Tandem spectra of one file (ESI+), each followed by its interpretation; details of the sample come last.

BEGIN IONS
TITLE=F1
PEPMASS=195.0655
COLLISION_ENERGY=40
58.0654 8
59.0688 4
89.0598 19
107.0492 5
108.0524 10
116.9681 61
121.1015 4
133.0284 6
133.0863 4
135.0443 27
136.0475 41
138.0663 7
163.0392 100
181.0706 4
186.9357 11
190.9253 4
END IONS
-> Ion C10H11O4+, likely [M+H]+ of C10H10O4; structure open. The spectrum may be mixed. Retention 354 s.

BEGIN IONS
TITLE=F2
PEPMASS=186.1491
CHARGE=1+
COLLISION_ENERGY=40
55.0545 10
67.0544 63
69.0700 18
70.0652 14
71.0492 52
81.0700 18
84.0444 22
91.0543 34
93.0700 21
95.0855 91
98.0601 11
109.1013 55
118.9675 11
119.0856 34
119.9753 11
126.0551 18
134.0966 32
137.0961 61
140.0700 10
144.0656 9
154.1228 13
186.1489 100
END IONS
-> Ion C10H20NO2+, likely [M+H]+ of C10H19NO2; structure open. Retention 363 s.
Peaks: 186.1489 = precursor; 154.1228 = C9H16NO+ loss of CH4O; 137.0961 = C9H13O+ loss of CH7NO; 134.0966 = C9H12N+ loss of CH8O2; 119.0856 = C9H11+ loss of CH9NO2; 109.1013 = C8H13+ loss of C2H7NO2; 98.0601 = C5H8NO+ loss of C5H12O; 95.0855 = C7H11+ loss of C3H9NO2; 93.0700 = C7H9+ loss of C3H11NO2; 91.0543 = C7H7+ loss of C3H13NO2; 84.0444 = C4H6NO+; 81.0700 = C6H9+; 71.0492 = C4H7O+; 70.0652 = C4H8N+; 69.0700 = C5H9+; 67.0544 = C5H7+; 55.0545 = C4H7+

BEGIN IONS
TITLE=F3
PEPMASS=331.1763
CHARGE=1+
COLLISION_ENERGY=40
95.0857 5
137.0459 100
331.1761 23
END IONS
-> Formula candidates: C17H23N4O3+, score 0.89. Top candidate: [M+H]+ of C17H22N4O3. Under C17H23N4O3+: peaks explained: 137.0459 C5H5N4O+, 95.0857 C7H11+. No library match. Retention 374 s.

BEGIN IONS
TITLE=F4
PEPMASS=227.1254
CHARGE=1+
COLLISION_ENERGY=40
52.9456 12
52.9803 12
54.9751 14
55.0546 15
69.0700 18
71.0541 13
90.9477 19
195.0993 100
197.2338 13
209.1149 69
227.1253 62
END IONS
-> Mass differences fit H2O to 209.1149, CH4O to 195.0993. By mass alone: 69.0700 C5H9+, 55.0546 C4H7+. Formula candidates: C10H20NaO4+, score 0.21. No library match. Retention 354 s.

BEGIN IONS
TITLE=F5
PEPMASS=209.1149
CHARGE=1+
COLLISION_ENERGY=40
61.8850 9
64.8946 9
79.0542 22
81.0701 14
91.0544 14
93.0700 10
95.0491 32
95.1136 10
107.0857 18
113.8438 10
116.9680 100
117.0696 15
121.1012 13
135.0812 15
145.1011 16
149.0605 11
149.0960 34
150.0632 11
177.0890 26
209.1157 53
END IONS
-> Mass differences fit CH4O to 177.0890. By mass alone: 135.0812 C9H11O+, 81.0701 C6H9+. No formula scored well. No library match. Retention 382 s.

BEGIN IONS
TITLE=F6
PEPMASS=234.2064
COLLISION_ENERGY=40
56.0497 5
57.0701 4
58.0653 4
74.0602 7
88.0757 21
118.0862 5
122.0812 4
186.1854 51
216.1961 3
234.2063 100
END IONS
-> [M+H]+ of C12H27NO3; best candidate, uncertain: N,N-bis(2-hydroxyethyl)octan-1-amine oxide, CCCCCCCC[N+]([O-])(CCO)CCO. Likely class: Organonitrogen compounds. Retention 356 s.
Possible structures for C12H27NO3 [M+H]+ (probability): N,N-bis(2-hydroxyethyl)octan-1-amine oxide, CCCCCCCC[N+]([O-])(CCO)CCO (0.53); CCCCC(CC)C[N+]([O-])(CCO)CCO (in silico) (0.03); other (0.44)
Peaks: 234.2063 = precursor; 216.1961 = C12H26NO2+ loss of H2O; 186.1854 = C11H24NO+ loss of CH4O2; 122.0812 = C4H12NO3+; 118.0862 = C5H12NO2+; 88.0757 = C4H10NO+; 74.0602 = C3H8NO+; 58.0653 = C3H8N+; 57.0701 = C4H9+; 56.0497 = C3H6N+

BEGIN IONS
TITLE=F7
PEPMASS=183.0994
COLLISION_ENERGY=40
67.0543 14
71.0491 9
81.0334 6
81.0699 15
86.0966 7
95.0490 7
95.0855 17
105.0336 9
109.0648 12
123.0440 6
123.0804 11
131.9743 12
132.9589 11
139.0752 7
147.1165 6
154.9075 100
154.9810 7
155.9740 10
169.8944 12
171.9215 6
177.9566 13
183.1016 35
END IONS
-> By mass alone: 123.0440 C7H7O2+, 109.0648 C7H9O+, 71.0491 C4H7O+. No formula scored well. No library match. The spectrum may be mixed. Retention 379 s.

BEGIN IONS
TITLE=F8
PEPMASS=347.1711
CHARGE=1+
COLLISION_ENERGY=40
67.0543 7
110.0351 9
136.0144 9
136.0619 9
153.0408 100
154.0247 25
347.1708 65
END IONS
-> Formula candidates: C17H23N4O4+, score 0.75. Top candidate: [M+H]+ of C17H22N4O4. Under C17H23N4O4+: assigned ions: 154.0247 C5H4N3O3+, 153.0408 C5H5N4O2+, 110.0351 C4H4N3O+, 67.0543 C5H7+. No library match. Retention 391 s.

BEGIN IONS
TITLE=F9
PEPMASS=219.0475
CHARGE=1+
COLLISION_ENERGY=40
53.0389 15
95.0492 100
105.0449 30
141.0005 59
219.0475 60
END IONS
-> [M+H]+ of C12H10O2S, probably Diphenylsulfone, O=S(=O)(c1ccccc1)c1ccccc1. Likely class: Benzene and substituted derivatives. Retention 381 s.
Possible structures for C12H10O2S [M+H]+ (probability): Diphenylsulfone, O=S(=O)(c1ccccc1)c1ccccc1 (0.89); other (0.11)
Peaks: 219.0475 = precursor; 141.0005 = C6H5O2S+ from *S(=O)(=O)c1ccccc1; 95.0492 = C6H7O+; 53.0389 = C4H5+

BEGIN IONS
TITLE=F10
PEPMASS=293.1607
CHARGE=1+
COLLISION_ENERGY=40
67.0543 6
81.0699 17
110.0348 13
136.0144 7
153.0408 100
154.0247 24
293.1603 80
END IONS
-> Formula candidates: C14H21N4O3+, score 0.89. Top candidate: [M+H]+ of C14H20N4O3. Under C14H21N4O3+: peaks explained: 154.0247 C5H4N3O3+, 153.0408 C5H5N4O2+, 110.0348 C4H4N3O+, 81.0699 C6H9+, 67.0543 C5H7+. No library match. Retention 393 s.

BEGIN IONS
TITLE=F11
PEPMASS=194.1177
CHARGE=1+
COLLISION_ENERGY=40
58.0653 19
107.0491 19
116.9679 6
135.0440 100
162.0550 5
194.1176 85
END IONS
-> [M]+ of C11H16NO2; best candidate, uncertain: (4-carboxyphenyl)methyl-trimethylazanium, C[N+](C)(C)Cc1ccc(C(=O)O)cc1. Retention 403 s.
Possible structures for C11H16NO2 [M]+ (probability): (4-carboxyphenyl)methyl-trimethylazanium, C[N+](C)(C)Cc1ccc(C(=O)O)cc1 (0.56); (3-carboxyphenyl)methyl-trimethylazanium, C[N+](C)(C)Cc1cccc(C(=O)O)c1 (0.06); other (0.38)
Peaks: 194.1176 = precursor; 135.0440 = C8H7O2+ loss of C3H9N; 107.0491 = C7H7O+ loss of C4H9NO; 58.0653 = C3H8N+

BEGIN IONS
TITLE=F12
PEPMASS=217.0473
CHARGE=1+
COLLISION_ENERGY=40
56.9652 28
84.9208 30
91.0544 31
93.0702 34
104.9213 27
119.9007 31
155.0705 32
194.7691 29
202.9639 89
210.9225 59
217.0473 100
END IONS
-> The ion is C10H10NaO4+. This ion alone may not settle the call. Retention 354 s.

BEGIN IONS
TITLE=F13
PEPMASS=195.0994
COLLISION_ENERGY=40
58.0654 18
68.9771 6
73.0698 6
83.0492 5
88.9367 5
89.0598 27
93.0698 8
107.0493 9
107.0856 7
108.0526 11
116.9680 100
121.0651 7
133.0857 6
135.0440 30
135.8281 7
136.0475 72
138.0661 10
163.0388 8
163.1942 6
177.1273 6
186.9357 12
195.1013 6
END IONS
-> By mass alone: 138.0661 C6H8N3O+, 121.0651 C8H9O+, 89.0598 C4H9O2+, 83.0492 C5H7O+, 58.0654 C3H8N+. Often a marker: 89.0598 (polyethylene glycol unit); isomers are possible. No formula scored well. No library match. The spectrum may be mixed. Retention 384 s.

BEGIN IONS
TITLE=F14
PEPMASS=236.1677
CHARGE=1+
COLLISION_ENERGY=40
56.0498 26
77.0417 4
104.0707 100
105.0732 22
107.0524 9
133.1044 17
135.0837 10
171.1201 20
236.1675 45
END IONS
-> Formula candidates: C11H26NO2S+, score 0.89. Top candidate: [M+H]+ of C11H25NO2S. Under C11H26NO2S+: assigned ions: 171.1201 C10H19S+, 135.0837 C6H15OS+, 133.1044 C7H17S+, 107.0524 C4H11OS+, 104.0707 C4H10NO2+, 77.0417 C3H9S+, 56.0498 C3H6N+. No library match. Retention 372 s.

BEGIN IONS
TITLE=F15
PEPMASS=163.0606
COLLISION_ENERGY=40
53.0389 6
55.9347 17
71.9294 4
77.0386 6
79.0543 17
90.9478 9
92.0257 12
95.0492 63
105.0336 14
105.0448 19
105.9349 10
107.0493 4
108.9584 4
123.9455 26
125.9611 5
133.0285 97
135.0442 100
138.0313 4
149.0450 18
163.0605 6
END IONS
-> Ion formula probably C6H11O5+. This ion alone may not settle the call. The spectrum may be mixed. Retention 353 s.

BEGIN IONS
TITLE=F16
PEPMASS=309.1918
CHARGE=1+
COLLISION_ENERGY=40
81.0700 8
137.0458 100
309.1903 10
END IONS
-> Formula candidates: C15H25N4O3+, score 0.72. Top candidate: [M+H]+ of C15H24N4O3. Under C15H25N4O3+: peaks explained: 137.0458 C5H5N4O+, 81.0700 C6H9+. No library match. Retention 405 s.

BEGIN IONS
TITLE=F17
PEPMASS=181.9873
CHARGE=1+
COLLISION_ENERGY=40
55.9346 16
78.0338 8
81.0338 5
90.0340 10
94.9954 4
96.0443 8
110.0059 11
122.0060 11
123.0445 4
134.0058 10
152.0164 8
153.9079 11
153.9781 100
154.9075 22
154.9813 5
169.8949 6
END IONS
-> Likely inorganic or metal-containing ion. Retention 382 s.

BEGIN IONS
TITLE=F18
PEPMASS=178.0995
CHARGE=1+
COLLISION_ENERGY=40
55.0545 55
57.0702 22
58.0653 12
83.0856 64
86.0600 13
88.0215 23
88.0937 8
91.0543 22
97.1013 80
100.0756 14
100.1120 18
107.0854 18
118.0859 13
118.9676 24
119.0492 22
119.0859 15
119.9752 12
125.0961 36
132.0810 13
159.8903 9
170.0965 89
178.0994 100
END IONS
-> Ion formula probably C8H17ClNO+. This spectrum alone may not be enough to confirm it. The spectrum may be mixed. Retention 382 s.
Possible structures for C8H16ClNO [M+H]+ (probability): 8-chlorooctanamide, NC(=O)CCCCCCCCl (0.28); other (0.72)
Peaks: 178.0994 = precursor; 100.1120 = C6H14N+ loss of C2H3ClO; 100.0756 = C5H10NO+ loss of C3H7Cl; 97.1013 = C7H13+ loss of CH4ClNO; 86.0600 = C4H8NO+ loss of C4H9Cl; 83.0856 = C6H11+ loss of C2H6ClNO; 58.0653 = C3H8N+; 57.0702 = C4H9+; 55.0545 = C4H7+

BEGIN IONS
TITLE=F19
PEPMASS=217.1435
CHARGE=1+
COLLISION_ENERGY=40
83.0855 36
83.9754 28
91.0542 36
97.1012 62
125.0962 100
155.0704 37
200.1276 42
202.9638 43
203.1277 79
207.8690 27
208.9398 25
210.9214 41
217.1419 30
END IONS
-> Ion formula probably C11H21O4+. The spectrum may be mixed. Retention 401 s.
Possible structures for C11H20O4 [M+H]+ (probability): Dimethyl azelate, COC(=O)CCCCCCCC(=O)OC (0.22); other (0.78)
Peaks: 217.1419 = precursor; 203.1277 = C10H19O4+ loss of CH2; 155.0704 = C8H11O3+ loss of C3H10O; 125.0962 = C8H13O+ loss of C3H8O3; 97.1012 = C7H13+; 91.0542 = C7H7+; 83.0855 = C6H11+

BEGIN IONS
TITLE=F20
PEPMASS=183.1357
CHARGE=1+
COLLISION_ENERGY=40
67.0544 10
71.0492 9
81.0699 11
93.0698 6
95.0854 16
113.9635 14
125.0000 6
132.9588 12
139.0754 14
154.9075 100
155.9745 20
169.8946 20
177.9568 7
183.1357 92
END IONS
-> No formula scored well. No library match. Retention 394 s.

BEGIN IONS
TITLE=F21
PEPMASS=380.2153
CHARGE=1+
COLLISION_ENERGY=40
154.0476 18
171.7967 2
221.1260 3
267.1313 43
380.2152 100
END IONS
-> Ion C17H31N3NaO5+, likely [M+Na]+ of C17H31N3O5; structure open. Retention 359 s.
Peaks: 380.2152 = precursor; 267.1313 = C11H20N2NaO4+; 221.1260 = C10H18N2NaO2+; 154.0476 = C5H9NNaO3+

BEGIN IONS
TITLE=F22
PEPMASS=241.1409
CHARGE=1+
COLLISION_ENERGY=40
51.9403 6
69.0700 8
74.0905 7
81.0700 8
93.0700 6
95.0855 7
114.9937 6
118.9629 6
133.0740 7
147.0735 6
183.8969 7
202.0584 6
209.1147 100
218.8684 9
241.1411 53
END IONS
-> Ion formula probably C11H22NaO4+. Retention 405 s.
Peaks: 241.1411 = precursor; 209.1147 = C10H18NaO3+ loss of CH4O; 95.0855 = C7H11+; 93.0700 = C7H9+; 81.0700 = C6H9+; 69.0700 = C5H9+

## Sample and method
Source: Homo sapiens
Mass spectrometer: Thermo Q Exactive HF-X Orbitrap
Run details: material: monocytes (cultured cells); treatment: beta-glucan; method: reversed phase C18, positive mode; sample source: Cultured cells; chromatography: Reversed phase; ACQUITY UPLC BEH C18 (100 x 2.1mm,1.7um)
Data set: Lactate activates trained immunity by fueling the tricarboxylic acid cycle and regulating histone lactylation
